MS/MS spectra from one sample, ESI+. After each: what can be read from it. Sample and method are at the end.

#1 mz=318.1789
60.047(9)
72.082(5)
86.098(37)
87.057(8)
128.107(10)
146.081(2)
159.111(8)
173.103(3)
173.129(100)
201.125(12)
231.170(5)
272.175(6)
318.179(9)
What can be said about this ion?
Small ions: 86.098 C5H12N+. Commonly read as 86.098 (leucine or isoleucine immonium), though other structures fit. Candidate ion formulas, none certain: C17H24N3O3+ (61% of fragment height). Retention time: 351 s.

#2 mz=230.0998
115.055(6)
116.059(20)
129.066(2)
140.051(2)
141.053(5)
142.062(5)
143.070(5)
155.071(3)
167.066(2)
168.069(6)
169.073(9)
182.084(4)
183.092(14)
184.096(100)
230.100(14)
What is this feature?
The ion is C13H13N2O2+. The selected precursor is its M+1 isotope peak. Retention time: 352 s.

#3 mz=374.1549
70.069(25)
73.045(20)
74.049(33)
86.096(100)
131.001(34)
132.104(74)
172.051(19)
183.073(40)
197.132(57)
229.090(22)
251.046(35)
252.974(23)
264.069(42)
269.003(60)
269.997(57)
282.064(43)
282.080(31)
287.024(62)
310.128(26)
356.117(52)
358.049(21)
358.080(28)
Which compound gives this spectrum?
Small ions: 86.096 C5H12N+. Commonly read as 86.096 (leucine or isoleucine immonium), though other structures fit. Retention time: 351 s.

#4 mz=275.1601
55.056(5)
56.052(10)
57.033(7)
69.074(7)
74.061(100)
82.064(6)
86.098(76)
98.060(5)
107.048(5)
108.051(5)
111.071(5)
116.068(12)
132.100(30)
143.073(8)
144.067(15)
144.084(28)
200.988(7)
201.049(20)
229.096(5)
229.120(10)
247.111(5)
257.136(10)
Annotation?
Small ions: 86.098 C5H12N+, 57.033 C3H5O+. Commonly read as 86.098 (leucine or isoleucine immonium), though other structures fit. Retention time: 352 s.

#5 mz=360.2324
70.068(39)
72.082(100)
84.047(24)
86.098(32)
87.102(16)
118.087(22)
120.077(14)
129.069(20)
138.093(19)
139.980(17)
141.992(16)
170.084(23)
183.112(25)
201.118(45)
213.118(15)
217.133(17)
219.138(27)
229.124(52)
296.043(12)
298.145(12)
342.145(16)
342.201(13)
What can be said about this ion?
Small ions: 138.093 C8H12NO+, 118.087 C5H12NO2+. Retention time: 351 s.

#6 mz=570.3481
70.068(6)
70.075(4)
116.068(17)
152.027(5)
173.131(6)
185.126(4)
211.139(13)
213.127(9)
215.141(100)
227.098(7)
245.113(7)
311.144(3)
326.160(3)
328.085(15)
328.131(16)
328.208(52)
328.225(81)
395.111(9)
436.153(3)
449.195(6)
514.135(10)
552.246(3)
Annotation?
Ion C27H48N5O8+, likely [M+H]+ of C27H47N5O8; structure open. A better scan would help confirm this. Retention time: 352 s.
Assigned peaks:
- 328.208 C12H30N3O7+
- 245.113 C10H17N2O5+
- 227.098 C5H15N4O6+
- 215.141 C10H19N2O3+
- 213.127 C15H17O+
- 211.139 C6H19N4O4+

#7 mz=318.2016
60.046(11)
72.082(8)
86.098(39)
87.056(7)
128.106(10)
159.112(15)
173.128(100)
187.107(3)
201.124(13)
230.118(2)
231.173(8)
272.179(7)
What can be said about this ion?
[M+H]+ of C14H27N3O5; a weak lead is Ser-Val-Leu, CC(C)CC(NC(=O)C(NC(=O)C(N)CO)C(C)C)C(=O)O or something close to it. Class: Carboxylic acids and derivatives. Retention time: 352 s.
Assigned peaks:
- 201.124 C9H17N2O3+ loss of C5H11NO2
- 173.128 C8H17N2O2+ loss of C6H11NO3
- 159.112 C7H15N2O2+ loss of C7H13NO3
- 128.106 C7H14NO+ loss of C7H14N2O4
- 87.056 C3H7N2O+
- 86.098 C5H12N+
Chance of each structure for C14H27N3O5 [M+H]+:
- Ser-Val-Ile, CCC(C)C(NC(=O)C(NC(=O)C(N)CO)C(C)C)C(=O)O 20%
- Ser-Val-Leu, CC(C)CC(NC(=O)C(NC(=O)C(N)CO)C(C)C)C(=O)O 15%
- Ser-Leu-Val, CC(C)CC(NC(=O)C(N)CO)C(=O)NC(C(=O)O)C(C)C 7%
- something else 58%

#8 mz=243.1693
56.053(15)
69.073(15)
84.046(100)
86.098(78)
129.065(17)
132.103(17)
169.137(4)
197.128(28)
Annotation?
Tentative composition C12H23N2O3+. This spectrum alone may not be enough to confirm it. Retention time: 352 s.

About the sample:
Source given for the study: vinegar
Instrument: Agilent 5977B,  TripleTOF5600
Material: commercial vinegar
Title: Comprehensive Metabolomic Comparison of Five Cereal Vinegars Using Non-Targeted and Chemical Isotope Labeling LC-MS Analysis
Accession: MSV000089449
